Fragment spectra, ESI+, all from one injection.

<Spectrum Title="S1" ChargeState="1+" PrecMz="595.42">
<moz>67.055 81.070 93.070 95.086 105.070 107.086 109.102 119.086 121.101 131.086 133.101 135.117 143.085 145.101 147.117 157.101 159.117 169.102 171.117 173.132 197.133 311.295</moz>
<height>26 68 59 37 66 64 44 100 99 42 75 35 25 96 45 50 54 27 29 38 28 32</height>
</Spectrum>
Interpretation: Small ions: 173.132 C13H17+, 171.117 C13H15+, 169.102 C13H13+, 159.117 C12H15+, 157.101 C12H13+, 147.117 C11H15+, 145.101 C11H13+, 143.085 C11H11+, 131.086 C10H11+, 119.086 C9H11+, 109.102 C8H13+, 107.086 C8H11+, 105.070 C8H9+, 95.086 C7H11+, 93.070 C7H9+, 81.070 C6H9+, 67.055 C5H7+. tR 8.5 min.

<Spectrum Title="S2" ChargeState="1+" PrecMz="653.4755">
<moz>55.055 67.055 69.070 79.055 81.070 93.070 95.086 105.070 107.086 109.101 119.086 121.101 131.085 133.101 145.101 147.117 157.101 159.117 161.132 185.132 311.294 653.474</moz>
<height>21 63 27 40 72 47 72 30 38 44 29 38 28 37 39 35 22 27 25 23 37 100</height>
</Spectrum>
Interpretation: Small ions: 159.117 C12H15+, 157.101 C12H13+, 147.117 C11H15+, 145.101 C11H13+, 131.085 C10H11+, 119.086 C9H11+, 109.101 C8H13+, 107.086 C8H11+, 105.070 C8H9+, 95.086 C7H11+, 93.070 C7H9+, 81.070 C6H9+, 79.055 C6H7+, 69.070 C5H9+, 67.055 C5H7+, 55.055 C4H7+. tR 8.6 min.

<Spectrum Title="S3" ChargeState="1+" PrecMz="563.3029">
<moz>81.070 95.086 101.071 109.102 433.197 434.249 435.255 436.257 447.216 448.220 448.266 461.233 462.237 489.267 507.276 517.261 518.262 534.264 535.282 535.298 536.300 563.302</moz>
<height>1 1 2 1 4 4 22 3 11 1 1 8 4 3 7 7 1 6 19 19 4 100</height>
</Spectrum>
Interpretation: Small ions: 109.102 C8H13+, 101.071 C4H9N2O+, 81.070 C6H9+. tR 8.5 min.

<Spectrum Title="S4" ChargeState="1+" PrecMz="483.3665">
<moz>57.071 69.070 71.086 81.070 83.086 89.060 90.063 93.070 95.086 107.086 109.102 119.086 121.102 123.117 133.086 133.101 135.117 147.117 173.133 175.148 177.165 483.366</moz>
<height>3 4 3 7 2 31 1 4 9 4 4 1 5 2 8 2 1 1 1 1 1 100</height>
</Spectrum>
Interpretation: Small ions: 123.117 C9H15+, 109.102 C8H13+, 107.086 C8H11+, 95.086 C7H11+, 93.070 C7H9+, 89.060 C4H9O2+, 83.086 C6H11+, 81.070 C6H9+, 71.086 C5H11+, 69.070 C5H9+, 57.071 C4H9+. Often a marker: 89.060 (polyethylene glycol unit); isomers are possible. tR 8.6 min.

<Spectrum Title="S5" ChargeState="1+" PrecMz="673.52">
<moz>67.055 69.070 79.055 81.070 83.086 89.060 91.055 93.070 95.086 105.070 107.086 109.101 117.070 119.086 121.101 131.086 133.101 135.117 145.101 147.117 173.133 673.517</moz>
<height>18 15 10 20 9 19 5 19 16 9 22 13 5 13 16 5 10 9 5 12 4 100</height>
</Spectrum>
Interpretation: Small ions: 173.133 C13H17+, 147.117 C11H15+, 145.101 C11H13+, 131.086 C10H11+, 119.086 C9H11+, 117.070 C9H9+, 109.101 C8H13+, 107.086 C8H11+, 105.070 C8H9+, 95.086 C7H11+, 93.070 C7H9+, 91.055 C7H7+, 89.060 C4H9O2+, 83.086 C6H11+, 81.070 C6H9+, 79.055 C6H7+, 69.070 C5H9+, 67.055 C5H7+. Often a marker: 91.055 (benzyl or tropylium), 89.060 (polyethylene glycol unit); isomers are possible. tR 8.6 min.

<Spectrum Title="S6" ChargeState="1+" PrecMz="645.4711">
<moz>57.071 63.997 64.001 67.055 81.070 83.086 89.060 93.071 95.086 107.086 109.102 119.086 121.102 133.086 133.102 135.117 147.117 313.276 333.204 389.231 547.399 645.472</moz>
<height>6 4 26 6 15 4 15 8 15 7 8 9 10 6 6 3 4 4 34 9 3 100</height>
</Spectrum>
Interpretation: Small ions: 147.117 C11H15+, 119.086 C9H11+, 109.102 C8H13+, 107.086 C8H11+, 95.086 C7H11+, 93.071 C7H9+, 89.060 C4H9O2+, 83.086 C6H11+, 81.070 C6H9+, 67.055 C5H7+, 57.071 C4H9+. Often a marker: 89.060 (polyethylene glycol unit); isomers are possible. tR 8.6 min.

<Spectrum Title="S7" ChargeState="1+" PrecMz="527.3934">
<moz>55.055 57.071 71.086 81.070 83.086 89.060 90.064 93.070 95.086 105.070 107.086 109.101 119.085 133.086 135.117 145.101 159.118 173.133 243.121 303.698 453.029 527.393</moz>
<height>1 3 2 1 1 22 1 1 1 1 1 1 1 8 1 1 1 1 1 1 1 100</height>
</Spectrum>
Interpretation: Small ions: 95.086 C7H11+, 93.070 C7H9+, 89.060 C4H9O2+, 71.086 C5H11+, 57.071 C4H9+. Often a marker: 89.060 (polyethylene glycol unit); isomers are possible. tR 8.6 min.

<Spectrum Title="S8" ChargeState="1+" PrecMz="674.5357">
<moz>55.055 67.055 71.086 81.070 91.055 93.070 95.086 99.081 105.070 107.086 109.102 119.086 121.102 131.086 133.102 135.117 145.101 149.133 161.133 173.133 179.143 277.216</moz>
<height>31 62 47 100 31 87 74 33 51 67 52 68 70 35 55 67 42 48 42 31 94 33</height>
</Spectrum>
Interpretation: Small ions: 173.133 C13H17+, 161.133 C12H17+, 149.133 C11H17+, 145.101 C11H13+, 131.086 C10H11+, 119.086 C9H11+, 109.102 C8H13+, 107.086 C8H11+, 105.070 C8H9+, 99.081 C6H11O+, 95.086 C7H11+, 93.070 C7H9+, 91.055 C7H7+, 81.070 C6H9+, 71.086 C5H11+, 67.055 C5H7+, 55.055 C4H7+. Often a marker: 91.055 (benzyl or tropylium); isomers are possible. tR 8.7 min.

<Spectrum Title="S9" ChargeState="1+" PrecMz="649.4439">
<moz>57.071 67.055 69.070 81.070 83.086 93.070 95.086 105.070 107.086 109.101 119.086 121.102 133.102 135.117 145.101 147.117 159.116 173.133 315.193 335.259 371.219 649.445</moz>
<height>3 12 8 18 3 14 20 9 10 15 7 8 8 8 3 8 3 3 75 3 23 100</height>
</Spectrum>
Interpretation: Small ions: 147.117 C11H15+, 119.086 C9H11+, 109.101 C8H13+, 107.086 C8H11+, 105.070 C8H9+, 95.086 C7H11+, 93.070 C7H9+, 81.070 C6H9+, 69.070 C5H9+, 67.055 C5H7+. tR 8.6 min.

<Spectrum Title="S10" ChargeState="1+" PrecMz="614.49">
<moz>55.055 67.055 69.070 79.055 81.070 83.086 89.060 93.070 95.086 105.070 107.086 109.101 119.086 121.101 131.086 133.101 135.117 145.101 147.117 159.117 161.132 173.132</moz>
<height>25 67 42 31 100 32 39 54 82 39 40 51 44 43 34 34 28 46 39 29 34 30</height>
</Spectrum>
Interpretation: Small ions: 173.132 C13H17+, 161.132 C12H17+, 159.117 C12H15+, 147.117 C11H15+, 145.101 C11H13+, 131.086 C10H11+, 119.086 C9H11+, 109.101 C8H13+, 107.086 C8H11+, 105.070 C8H9+, 95.086 C7H11+, 93.070 C7H9+, 89.060 C4H9O2+, 83.086 C6H11+, 81.070 C6H9+, 79.055 C6H7+, 69.070 C5H9+, 67.055 C5H7+, 55.055 C4H7+. Often a marker: 89.060 (polyethylene glycol unit); isomers are possible. tR 8.6 min.

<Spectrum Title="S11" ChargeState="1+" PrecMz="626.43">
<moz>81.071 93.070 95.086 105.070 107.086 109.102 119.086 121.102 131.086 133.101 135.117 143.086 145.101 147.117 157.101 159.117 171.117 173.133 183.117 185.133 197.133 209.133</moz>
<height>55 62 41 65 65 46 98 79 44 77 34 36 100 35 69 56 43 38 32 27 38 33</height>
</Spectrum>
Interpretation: Small ions: 173.133 C13H17+, 171.117 C13H15+, 159.117 C12H15+, 157.101 C12H13+, 147.117 C11H15+, 145.101 C11H13+, 143.086 C11H11+, 131.086 C10H11+, 119.086 C9H11+, 109.102 C8H13+, 107.086 C8H11+, 105.070 C8H9+, 95.086 C7H11+, 93.070 C7H9+, 81.071 C6H9+. tR 8.7 min.

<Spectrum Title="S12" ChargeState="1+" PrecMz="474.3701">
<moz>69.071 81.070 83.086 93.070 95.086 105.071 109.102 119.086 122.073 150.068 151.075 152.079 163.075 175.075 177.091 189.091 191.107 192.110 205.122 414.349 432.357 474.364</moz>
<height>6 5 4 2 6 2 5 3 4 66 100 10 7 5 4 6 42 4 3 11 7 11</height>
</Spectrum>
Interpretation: Small ions: 95.086 C7H11+, 81.070 C6H9+, 69.071 C5H9+. tR 8.5 min.

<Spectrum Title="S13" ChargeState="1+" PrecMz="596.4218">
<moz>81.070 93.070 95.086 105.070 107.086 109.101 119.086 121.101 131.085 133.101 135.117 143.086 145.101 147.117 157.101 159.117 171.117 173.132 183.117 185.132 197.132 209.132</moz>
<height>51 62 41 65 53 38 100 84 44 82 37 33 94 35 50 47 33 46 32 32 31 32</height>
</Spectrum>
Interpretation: Small ions: 173.132 C13H17+, 171.117 C13H15+, 159.117 C12H15+, 157.101 C12H13+, 147.117 C11H15+, 145.101 C11H13+, 143.086 C11H11+, 131.085 C10H11+, 119.086 C9H11+, 109.101 C8H13+, 107.086 C8H11+, 105.070 C8H9+, 95.086 C7H11+, 93.070 C7H9+, 81.070 C6H9+. tR 8.5 min.

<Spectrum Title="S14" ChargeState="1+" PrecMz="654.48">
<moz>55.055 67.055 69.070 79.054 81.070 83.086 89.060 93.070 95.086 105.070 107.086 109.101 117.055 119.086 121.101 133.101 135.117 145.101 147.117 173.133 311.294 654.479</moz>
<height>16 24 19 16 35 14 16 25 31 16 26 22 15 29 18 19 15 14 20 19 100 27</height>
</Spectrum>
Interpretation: Small ions: 173.133 C13H17+, 147.117 C11H15+, 145.101 C11H13+, 119.086 C9H11+, 117.055 C5H9O3+, 109.101 C8H13+, 107.086 C8H11+, 105.070 C8H9+, 95.086 C7H11+, 93.070 C7H9+, 89.060 C4H9O2+, 83.086 C6H11+, 81.070 C6H9+, 79.054 C6H7+, 69.070 C5H9+, 67.055 C5H7+, 55.055 C4H7+. Often a marker: 89.060 (polyethylene glycol unit); isomers are possible. tR 8.6 min.

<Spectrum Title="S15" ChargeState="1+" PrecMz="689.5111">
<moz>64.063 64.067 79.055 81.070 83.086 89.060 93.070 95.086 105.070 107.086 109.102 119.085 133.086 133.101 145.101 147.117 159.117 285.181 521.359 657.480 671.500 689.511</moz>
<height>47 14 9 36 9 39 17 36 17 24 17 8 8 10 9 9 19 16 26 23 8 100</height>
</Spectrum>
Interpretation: Small ions: 159.117 C12H15+, 147.117 C11H15+, 145.101 C11H13+, 119.085 C9H11+, 109.102 C8H13+, 107.086 C8H11+, 105.070 C8H9+, 95.086 C7H11+, 93.070 C7H9+, 89.060 C4H9O2+, 83.086 C6H11+, 81.070 C6H9+, 79.055 C6H7+. Often a marker: 89.060 (polyethylene glycol unit); isomers are possible. tR 8.6 min.

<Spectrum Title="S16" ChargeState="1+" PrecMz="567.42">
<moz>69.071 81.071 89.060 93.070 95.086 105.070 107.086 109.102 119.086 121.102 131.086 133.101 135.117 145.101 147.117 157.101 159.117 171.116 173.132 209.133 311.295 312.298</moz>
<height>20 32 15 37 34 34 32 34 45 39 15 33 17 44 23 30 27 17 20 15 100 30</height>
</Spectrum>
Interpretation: Small ions: 173.132 C13H17+, 171.116 C13H15+, 159.117 C12H15+, 157.101 C12H13+, 147.117 C11H15+, 145.101 C11H13+, 131.086 C10H11+, 119.086 C9H11+, 109.102 C8H13+, 107.086 C8H11+, 105.070 C8H9+, 95.086 C7H11+, 93.070 C7H9+, 89.060 C4H9O2+, 81.071 C6H9+, 69.071 C5H9+. tR 8.5 min.

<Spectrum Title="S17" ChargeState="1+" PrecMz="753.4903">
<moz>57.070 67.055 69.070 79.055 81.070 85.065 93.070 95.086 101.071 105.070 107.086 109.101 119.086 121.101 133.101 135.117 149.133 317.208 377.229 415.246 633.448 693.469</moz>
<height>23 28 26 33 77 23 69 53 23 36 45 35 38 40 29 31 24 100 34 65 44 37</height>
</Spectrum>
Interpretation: Small ions: 149.133 C11H17+, 119.086 C9H11+, 109.101 C8H13+, 107.086 C8H11+, 105.070 C8H9+, 101.071 C4H9N2O+, 95.086 C7H11+, 93.070 C7H9+, 85.065 C5H9O+, 81.070 C6H9+, 79.055 C6H7+, 69.070 C5H9+, 67.055 C5H7+, 57.070 C4H9+. tR 8.6 min.

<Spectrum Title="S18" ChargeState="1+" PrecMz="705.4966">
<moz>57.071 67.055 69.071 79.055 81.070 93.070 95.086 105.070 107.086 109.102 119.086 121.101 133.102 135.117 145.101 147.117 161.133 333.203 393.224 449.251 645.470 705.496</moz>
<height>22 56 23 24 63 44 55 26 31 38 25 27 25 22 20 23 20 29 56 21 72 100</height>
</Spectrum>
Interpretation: Small ions: 161.133 C12H17+, 147.117 C11H15+, 145.101 C11H13+, 119.086 C9H11+, 109.102 C8H13+, 107.086 C8H11+, 105.070 C8H9+, 95.086 C7H11+, 93.070 C7H9+, 81.070 C6H9+, 79.055 C6H7+, 69.071 C5H9+, 67.055 C5H7+, 57.071 C4H9+. tR 8.5 min.

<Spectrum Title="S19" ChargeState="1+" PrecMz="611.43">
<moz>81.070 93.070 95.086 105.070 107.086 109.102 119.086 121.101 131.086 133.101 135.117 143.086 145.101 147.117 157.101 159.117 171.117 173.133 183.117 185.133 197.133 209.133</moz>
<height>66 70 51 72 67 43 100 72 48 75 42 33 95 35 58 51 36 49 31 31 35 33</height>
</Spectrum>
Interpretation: Small ions: 173.133 C13H17+, 171.117 C13H15+, 159.117 C12H15+, 157.101 C12H13+, 147.117 C11H15+, 145.101 C11H13+, 143.086 C11H11+, 131.086 C10H11+, 119.086 C9H11+, 109.102 C8H13+, 107.086 C8H11+, 105.070 C8H9+, 95.086 C7H11+, 93.070 C7H9+, 81.070 C6H9+. tR 8.7 min.

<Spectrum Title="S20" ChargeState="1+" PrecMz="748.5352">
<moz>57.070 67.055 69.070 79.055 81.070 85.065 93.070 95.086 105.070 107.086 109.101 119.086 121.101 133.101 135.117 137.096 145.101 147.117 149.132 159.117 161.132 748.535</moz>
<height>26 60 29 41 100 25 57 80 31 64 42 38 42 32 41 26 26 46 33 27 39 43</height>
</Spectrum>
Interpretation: Small ions: 161.132 C12H17+, 159.117 C12H15+, 149.132 C11H17+, 147.117 C11H15+, 145.101 C11H13+, 119.086 C9H11+, 109.101 C8H13+, 107.086 C8H11+, 105.070 C8H9+, 95.086 C7H11+, 93.070 C7H9+, 85.065 C5H9O+, 81.070 C6H9+, 79.055 C6H7+, 69.070 C5H9+, 67.055 C5H7+, 57.070 C4H9+. tR 8.6 min.

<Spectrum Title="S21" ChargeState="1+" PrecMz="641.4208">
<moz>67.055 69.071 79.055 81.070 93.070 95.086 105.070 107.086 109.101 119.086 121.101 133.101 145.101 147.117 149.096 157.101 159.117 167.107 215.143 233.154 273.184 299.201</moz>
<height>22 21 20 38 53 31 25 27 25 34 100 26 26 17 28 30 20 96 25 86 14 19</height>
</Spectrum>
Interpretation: Small ions: 159.117 C12H15+, 157.101 C12H13+, 147.117 C11H15+, 145.101 C11H13+, 119.086 C9H11+, 109.101 C8H13+, 107.086 C8H11+, 105.070 C8H9+, 95.086 C7H11+, 93.070 C7H9+, 81.070 C6H9+, 79.055 C6H7+, 69.071 C5H9+, 67.055 C5H7+. tR 8.6 min.

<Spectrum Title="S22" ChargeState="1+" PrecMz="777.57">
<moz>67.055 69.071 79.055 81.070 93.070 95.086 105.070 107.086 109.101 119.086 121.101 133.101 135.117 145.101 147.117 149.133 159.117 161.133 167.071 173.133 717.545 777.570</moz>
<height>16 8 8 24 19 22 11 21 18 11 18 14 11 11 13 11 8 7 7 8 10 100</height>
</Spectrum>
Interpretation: Small ions: 173.133 C13H17+, 161.133 C12H17+, 159.117 C12H15+, 149.133 C11H17+, 147.117 C11H15+, 145.101 C11H13+, 119.086 C9H11+, 109.101 C8H13+, 107.086 C8H11+, 105.070 C8H9+, 95.086 C7H11+, 93.070 C7H9+, 81.070 C6H9+, 79.055 C6H7+, 69.071 C5H9+, 67.055 C5H7+. tR 8.6 min.

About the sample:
Source: Euphorbiaceae
Mass spectrometer: Q-Exactive Plus
Preparation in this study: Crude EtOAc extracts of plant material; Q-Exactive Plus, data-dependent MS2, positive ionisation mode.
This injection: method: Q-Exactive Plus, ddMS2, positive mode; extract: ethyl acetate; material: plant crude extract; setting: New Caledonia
Title: New Caledonian Euphorbiaceae part1
Accession: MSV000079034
